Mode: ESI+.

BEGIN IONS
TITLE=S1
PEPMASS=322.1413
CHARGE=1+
322.142 100 C18H21NNaO3+ (precursor)
305.172 2
288.154 1
237.049 2
237.038 4
236.045 7 C13H9NaO3+•
235.043 3
222.015 2
189.051 6
188.048 6 C12H7NNa+ loss of C6H14O3
187.039 3 C11H7O3+ loss of C7H14NNa
170.035 2
169.032 2
159.044 2 C10H7O2+ loss of C8H14NNaO
152.107 1 C9H14NO+ loss of C9H7NaO2
138.079 1
132.052 1
128.111 1
112.076 2 C6H10NO+
95.085 2 C7H11+
93.070 2 C7H9+
87.100 1
86.097 4 C5H12N+
81.070 1 C6H9+
79.949 1
69.070 2 C5H9+
53.893 1
END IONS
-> C18H21NNaO3+; most likely C18H21NO3 as [M+Na]+. No structure assigned. RT = 4.0 min

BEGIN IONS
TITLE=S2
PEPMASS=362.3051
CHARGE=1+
362.306 100 C23H40NO2+ (precursor)
323.145 3
322.141 19
291.195 1
271.246 3
270.243 22 C16H32NO2+ loss of C7H8
226.952 1
193.877 1
158.964 3
121.065 5 C8H9O+
119.086 3 C9H11+
107.125 1
99.044 1
92.058 2
91.891 1
91.054 46 C7H7+
90.977 8
81.070 2
59.069 1
58.066 14 C3H8N+
END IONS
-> [M]+ of C23H40NO2; a weak lead is C[N+](C)(CCCCCCCCCCCCCC(=O)O)Cc1ccccc1 or something close to it. Likely class: Benzene and substituted derivatives. RT = 4.3 min.
Possible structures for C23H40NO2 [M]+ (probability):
  C[N+](C)(CCCCCCCCCCCCCC(=O)O)Cc1ccccc1: 0.69
  something else: 0.31

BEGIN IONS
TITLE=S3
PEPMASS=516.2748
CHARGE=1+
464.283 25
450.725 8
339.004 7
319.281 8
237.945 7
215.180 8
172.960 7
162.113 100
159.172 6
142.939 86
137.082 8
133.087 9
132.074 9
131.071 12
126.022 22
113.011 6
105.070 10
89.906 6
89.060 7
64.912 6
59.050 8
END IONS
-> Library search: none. Formula: undetermined. Fragments with one fitting formula: 162.113 C7H16NO3+, 133.087 C6H13O3+, 131.071 C6H11O3+, 105.070 C8H9+, 89.060 C4H9O2+, 59.050 C3H7O+. RT = 4.0 min

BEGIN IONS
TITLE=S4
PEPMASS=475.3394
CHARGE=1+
475.339 100 C27H48NaO5+ (precursor)
323.068 6
300.835 6
298.273 6
288.906 6
214.274 6
195.150 5
161.133 7 C12H17+
159.117 9 C12H15+
149.096 16 C10H13O+
123.117 6 C9H15+
123.081 7 C8H11O+
121.102 7 C9H13+
109.101 5 C8H13+
105.070 6 C8H9+
95.086 14 C7H11+
91.892 6
91.890 7
90.977 12
89.060 9
85.065 8 C5H9O+
81.070 8 C6H9+
69.070 7 C5H9+
67.055 7 C5H7+
END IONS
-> C27H48NaO5+; most likely C27H48O5 as [M+Na]+. No structure assigned. Another ion of the same compound would help confirm this. RT = 4.3 min

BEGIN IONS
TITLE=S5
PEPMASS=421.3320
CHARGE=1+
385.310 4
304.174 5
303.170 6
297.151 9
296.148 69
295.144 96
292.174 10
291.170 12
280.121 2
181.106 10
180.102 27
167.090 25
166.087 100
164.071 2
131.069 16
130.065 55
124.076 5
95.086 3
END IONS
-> Best ion formula, uncertain: C26H45O4+. This scan alone may not settle the call. Much of the strong signal is not assigned to this ion. RT = 4.2 min

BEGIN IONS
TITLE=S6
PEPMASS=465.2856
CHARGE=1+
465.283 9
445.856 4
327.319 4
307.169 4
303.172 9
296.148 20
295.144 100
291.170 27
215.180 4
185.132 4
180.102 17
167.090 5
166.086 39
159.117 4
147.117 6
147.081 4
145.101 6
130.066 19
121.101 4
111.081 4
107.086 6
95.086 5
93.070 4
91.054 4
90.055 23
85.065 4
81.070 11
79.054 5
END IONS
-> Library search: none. Candidate ion formulas, none certain: C27H37N4O3+ 0.14. Fragments with one fitting formula: 147.117 C11H15+, 145.101 C11H13+, 130.066 C9H8N+, 107.086 C8H11+, 95.086 C7H11+, 90.055 C3H8NO2+, 81.070 C6H9+. Often a marker: 130.066 (indole methylene); isomers are possible. RT = 4.2 min

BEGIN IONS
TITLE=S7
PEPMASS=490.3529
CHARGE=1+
490.353 74 C29H48NO5+ (precursor)
473.344 7
431.334 33
430.332 100 C27H44NO3+ loss of C2H4O2
413.324 10
412.322 24 C27H42NO2+ loss of C2H6O3
383.295 24 C26H39O2+ loss of C3H9NO3
274.225 6
273.222 54 C19H29O+
256.215 6
255.211 41 C19H27+
173.133 8 C13H17+
161.133 17 C12H17+
159.117 7 C12H15+
147.117 11 C11H15+
145.102 8 C11H13+
138.091 7 C8H12NO+
135.117 8 C10H15+
121.101 9 C9H13+
121.065 17 C8H9O+
119.086 6 C9H11+
109.065 7 C7H9O+
107.086 6 C8H11+
100.076 12 C5H10NO+
97.065 8 C6H9O+
95.086 10 C7H11+
81.070 9 C6H9+
70.065 23 C4H8N+
END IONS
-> C29H48NO5+; most likely C29H47NO5 as [M+H]+. No structure assigned. Likely class: Steroids and steroid derivatives. RT = 4.1 min.
Possible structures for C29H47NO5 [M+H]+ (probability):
  CC(=O)OC1CC(CO)CNC12OC1CC3C4CCC5CC(O)CCC5(C)C4CCC3(C)C1C2C (in silico): 0.15
  CC(=O)OC1CCC2(C)C(CCC3C2CCC2(C)C3CC3OC4(NCC(CO)CC4O)C(C)C32)C1 (in silico): 0.03
  something else: 0.82

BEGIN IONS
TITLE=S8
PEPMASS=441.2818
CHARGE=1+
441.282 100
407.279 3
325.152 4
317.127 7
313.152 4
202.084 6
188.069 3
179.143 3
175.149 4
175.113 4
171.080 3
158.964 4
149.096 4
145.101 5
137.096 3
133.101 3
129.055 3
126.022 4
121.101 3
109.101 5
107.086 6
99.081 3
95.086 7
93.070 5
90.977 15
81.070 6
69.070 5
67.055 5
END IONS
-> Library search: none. Formula: undetermined. Fragments with one fitting formula: 149.096 C10H13O+, 145.101 C11H13+, 137.096 C9H13O+, 133.101 C10H13+, 129.055 C6H9O3+, 121.101 C9H13+, 109.101 C8H13+, 107.086 C8H11+, 99.081 C6H11O+, 95.086 C7H11+, 93.070 C7H9+, 81.070 C6H9+, 69.070 C5H9+, 67.055 C5H7+. RT = 4.3 min

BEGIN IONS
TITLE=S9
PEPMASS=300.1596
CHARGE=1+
300.159 48 C18H22NO3+ (precursor)
216.074 15
215.071 100 C13H11O3+ loss of C5H11N
198.063 4
197.060 25 C13H9O2+ loss of C5H13NO
188.079 3
187.076 25 C12H11O2+ loss of C6H11NO
173.060 14 C11H9O2+ loss of C7H13NO
170.068 9
169.065 63 C12H9O+ loss of C6H13NO2
164.107 8 C10H14NO+ loss of C8H8O2
152.107 4 C9H14NO+ loss of C9H8O2
149.060 10 C9H9O2+ loss of C9H13NO
141.070 18 C11H9+ loss of C7H13NO3
138.092 4 C8H12NO+ loss of C10H10O2
131.049 9 C9H7O+ loss of C9H15NO2
123.044 5 C7H7O2+ loss of C11H15NO
113.079 5
112.076 92 C6H10NO+ loss of C12H12O2
86.097 33 C5H12N+
84.081 13 C5H10N+
69.070 24 C5H9+
END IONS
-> Tentatively O=C(C=CC=CC=Cc1ccc(O)c(O)c1)N1CCCCC1 (C18H21NO3, [M+H]+). RT = 4.0 min.
Possible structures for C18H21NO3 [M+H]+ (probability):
  O=C(C=CC=CC=Cc1ccc(O)c(O)c1)N1CCCCC1: 0.56
  something else: 0.44

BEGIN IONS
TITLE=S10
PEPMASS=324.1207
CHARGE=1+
324.121 100 C17H19NNaO4+ (precursor)
317.051 5
263.164 4
166.086 8 C9H12NO2+ loss of C8H7NaO2
153.984 4
149.133 4 C11H17+ loss of C6H2NNaO4
148.018 4
123.081 5 C8H11O+
119.086 6 C9H11+
95.086 5 C7H11+
81.070 10 C6H9+
79.055 5 C6H7+
72.962 4
69.968 4
END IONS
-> C17H19NNaO4+; most likely C17H19NO4 as [M+Na]+. No structure assigned. Another ion of the same compound would help confirm this. RT = 4.2 min

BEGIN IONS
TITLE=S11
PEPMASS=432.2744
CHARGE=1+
432.275 34 C25H38NO5+ (precursor)
173.133 2
144.045 3
133.101 2
125.043 7
124.040 100 C6H6NO2+
121.101 3
109.101 2
107.086 2
95.086 5 C7H11+
93.070 4
81.070 5 C6H9+
79.054 2
71.049 6 C4H7O+
67.055 3
END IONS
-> Best ion formula, uncertain: C25H38NO5+. RT = 4.2 min

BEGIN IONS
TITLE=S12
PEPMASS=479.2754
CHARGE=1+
479.272 7 C25H39N2O7+ (precursor)
462.250 29 C25H36NO7+ loss of NH3
419.262 13
418.259 65 C24H36NO5+ loss of CH3NO2
347.233 21 C20H31N2O3+ loss of C5H8O4
331.211 12
330.207 48 C20H28NO3+ loss of C5H11NO4
304.228 9 C19H30NO2+ loss of C6H9NO5
287.220 6
286.216 35 C19H28NO+ loss of C6H11NO6
256.102 5
255.098 63 C11H15N2O5+
211.149 5 C16H19+
188.107 5 C12H14NO+
160.076 11 C10H10NO+
149.096 7 C10H13O+
146.060 15 C9H8NO+
126.022 6
124.059 8
124.039 9 C6H6NO2+
123.055 100 C6H7N2O+
119.086 6 C9H11+
115.039 12 C5H7O3+
95.086 9 C7H11+
91.891 5
85.029 8 C4H5O2+
81.070 9 C6H9+
69.070 7 C5H9+
END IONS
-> Best ion formula, uncertain: C25H39N2O7+. RT = 4.1 min

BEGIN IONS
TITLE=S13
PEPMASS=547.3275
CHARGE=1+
422.244 3
304.174 6
303.170 33 C17H23N2O3+
298.167 3
297.160 4 C18H21N2O2+
258.169 3
257.165 22 C16H21N2O+
181.106 10
180.102 100 C10H14NO2+
134.097 19 C9H12N+
124.076 12 C7H10NO+
END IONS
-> Best ion formula, uncertain: C32H43N4O4+. RT = 4.3 min

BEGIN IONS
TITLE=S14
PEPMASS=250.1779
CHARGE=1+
250.178 100 C13H25NNaO2+ (precursor)
234.095 7
233.118 5
188.056 3
178.919 3
152.059 3
59.050 30 C3H7O+ loss of C10H18NNaO
58.045 3
57.070 8 C4H9+ loss of C9H16NNaO2
END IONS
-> [M+Na]+ of C13H25NO2; a weak lead is 1-(heptan-2-ylamino)cyclopentane-1-carboxylic acid, CCCCCC(C)NC1(C(=O)O)CCCC1 or something close to it. Another ion of the same compound would help confirm this. RT = 4.1 min

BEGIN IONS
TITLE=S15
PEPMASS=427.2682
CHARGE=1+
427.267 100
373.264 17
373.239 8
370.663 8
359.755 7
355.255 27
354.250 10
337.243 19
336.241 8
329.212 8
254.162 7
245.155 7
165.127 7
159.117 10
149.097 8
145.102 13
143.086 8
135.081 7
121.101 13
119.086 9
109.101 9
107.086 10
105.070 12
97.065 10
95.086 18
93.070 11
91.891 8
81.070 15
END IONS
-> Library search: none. Formula: undetermined. Fragments with one fitting formula: 165.127 C11H17O+, 159.117 C12H15+, 149.097 C10H13O+, 145.102 C11H13+, 143.086 C11H11+, 135.081 C9H11O+, 121.101 C9H13+, 119.086 C9H11+, 109.101 C8H13+, 107.086 C8H11+, 105.070 C8H9+, 97.065 C6H9O+, 95.086 C7H11+, 93.070 C7H9+, 81.070 C6H9+. RT = 4.0 min

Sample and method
Sample origin: Homo sapiens
Acquired on: Q Exactive
Study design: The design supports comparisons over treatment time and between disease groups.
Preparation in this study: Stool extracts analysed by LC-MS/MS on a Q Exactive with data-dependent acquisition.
Time: week 14
Material: feces
Clinical group: ulcerative colitis
Data set: Untargeted Metabolomics Samples UCSD
